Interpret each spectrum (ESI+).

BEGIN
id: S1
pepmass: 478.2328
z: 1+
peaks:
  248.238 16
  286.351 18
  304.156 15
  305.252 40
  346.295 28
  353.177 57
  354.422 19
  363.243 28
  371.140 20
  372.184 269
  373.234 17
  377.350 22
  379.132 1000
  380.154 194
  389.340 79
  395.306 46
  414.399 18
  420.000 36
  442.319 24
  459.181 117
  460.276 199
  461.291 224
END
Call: Composition C25H33N3NaO5+; not identified further. Another ion of the same compound would help confirm this. Retention time: 210 s.

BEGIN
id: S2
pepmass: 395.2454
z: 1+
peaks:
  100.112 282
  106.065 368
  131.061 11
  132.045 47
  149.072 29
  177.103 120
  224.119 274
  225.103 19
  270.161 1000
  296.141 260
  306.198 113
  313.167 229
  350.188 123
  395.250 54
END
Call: Precursor loses C2H7N to 350.188. Tentative formulas, best first: C23H31N4O2+ (100% of fragment height). The first would be C23H30N4O2 as [M+H]+. Under C23H31N4O2+: assigned ions: 350.188 C21H24N3O2+, 313.167 C17H21N4O2+, 306.198 C20H24N3+, 296.141 C17H18N3O2+, 270.161 C16H20N3O+, 224.119 C14H14N3+, 177.103 C10H13N2O+, 132.045 C8H6NO+, 106.065 C7H8N+, 100.112 C6H14N+. Retention time: 213 s.

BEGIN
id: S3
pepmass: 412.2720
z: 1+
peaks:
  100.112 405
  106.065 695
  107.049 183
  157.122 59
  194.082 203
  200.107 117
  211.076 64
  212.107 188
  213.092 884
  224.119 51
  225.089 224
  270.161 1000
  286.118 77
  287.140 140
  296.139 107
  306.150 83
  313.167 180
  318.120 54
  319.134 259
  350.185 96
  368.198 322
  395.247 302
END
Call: Tentative composition C23H34N5O2+. Estimated probability 0.65. Retention time: 214 s.
Peak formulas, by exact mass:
- 395.247 C23H31N4O2+ (NH3 lost)
- 313.167 C17H21N4O2+ (C6H13N lost)
- 287.140 C14H17N5O2+•
- 270.161 C16H20N3O+
- 224.119 C14H14N3+
- 213.092 C14H13O2+
- 212.107 C14H14NO+
- 211.076 C14H11O2+
- 200.107 C13H14NO+
- 157.122 C9H17O2+
- 107.049 C7H7O+
- 106.065 C7H8N+
- 100.112 C6H14N+

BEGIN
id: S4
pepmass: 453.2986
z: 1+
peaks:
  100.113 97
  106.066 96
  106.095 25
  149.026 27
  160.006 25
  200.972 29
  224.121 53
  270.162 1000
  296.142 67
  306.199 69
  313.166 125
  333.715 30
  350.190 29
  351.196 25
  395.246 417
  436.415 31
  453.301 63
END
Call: By mass alone: 106.066 C7H8N+, 100.113 C6H14N+. Retention time: 215 s.

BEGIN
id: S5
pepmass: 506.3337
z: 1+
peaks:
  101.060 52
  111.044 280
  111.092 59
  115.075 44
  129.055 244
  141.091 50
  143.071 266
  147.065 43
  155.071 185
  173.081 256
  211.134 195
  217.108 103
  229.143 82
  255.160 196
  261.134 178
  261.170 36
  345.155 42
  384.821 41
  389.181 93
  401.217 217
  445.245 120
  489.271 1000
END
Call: Tentative composition C25H48NO9+. Another ion of the same compound would help confirm this. Estimated probability 0.83. Retention time: 215 s.
Peak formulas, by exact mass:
- 261.134 C12H21O6+
- 255.160 C14H23O4+
- 217.108 C10H17O5+
- 211.134 C12H19O3+
- 173.081 C8H13O4+
- 155.071 C8H11O3+
- 147.065 C6H11O4+
- 143.071 C7H11O3+
- 141.091 C8H13O2+
- 129.055 C6H9O3+
- 115.075 C6H11O2+
- 111.044 C6H7O2+
- 101.060 C5H9O2+

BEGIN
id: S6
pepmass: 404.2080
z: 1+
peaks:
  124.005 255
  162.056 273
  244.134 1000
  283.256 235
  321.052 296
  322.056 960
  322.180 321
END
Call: Tentative composition C22H30NO6+. Another ion of the same compound would help confirm this. Retention time: 217 s.

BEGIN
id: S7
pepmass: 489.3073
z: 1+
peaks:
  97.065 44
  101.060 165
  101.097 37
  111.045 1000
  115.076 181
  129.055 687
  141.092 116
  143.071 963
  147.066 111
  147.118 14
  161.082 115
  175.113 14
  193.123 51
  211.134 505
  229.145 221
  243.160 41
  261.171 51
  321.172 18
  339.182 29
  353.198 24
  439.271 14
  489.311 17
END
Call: Tentative composition C25H45O9+. Estimated probability 0.86. Retention time: 217 s.
Peak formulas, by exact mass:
- 489.311 C25H45O9+ (precursor)
- 261.171 C13H25O5+
- 243.160 C13H23O4+
- 229.145 C12H21O4+
- 211.134 C12H19O3+
- 193.123 C12H17O2+
- 161.082 C7H13O4+
- 147.066 C6H11O4+
- 143.071 C7H11O3+
- 141.092 C8H13O2+
- 129.055 C6H9O3+
- 115.076 C6H11O2+
- 111.045 C6H7O2+
- 101.060 C5H9O2+
- 97.065 C6H9O+

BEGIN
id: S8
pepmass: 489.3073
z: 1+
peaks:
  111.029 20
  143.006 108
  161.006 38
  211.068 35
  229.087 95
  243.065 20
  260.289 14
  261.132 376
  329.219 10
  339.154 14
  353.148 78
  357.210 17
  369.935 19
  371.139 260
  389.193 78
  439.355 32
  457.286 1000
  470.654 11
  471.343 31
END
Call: Tentative composition C25H45O9+. A better scan would help confirm this. Much of the strong signal is not assigned to this ion. Retention time: 218 s.

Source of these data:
Species: Homo sapiens
MS platform: LTQ Orbitrap Velos
Time: 24 h
Treatment: SARS-CoV-2 infection (USA-WA1/2020)
Strain: HEK293T-ACE2
Material: cells
Data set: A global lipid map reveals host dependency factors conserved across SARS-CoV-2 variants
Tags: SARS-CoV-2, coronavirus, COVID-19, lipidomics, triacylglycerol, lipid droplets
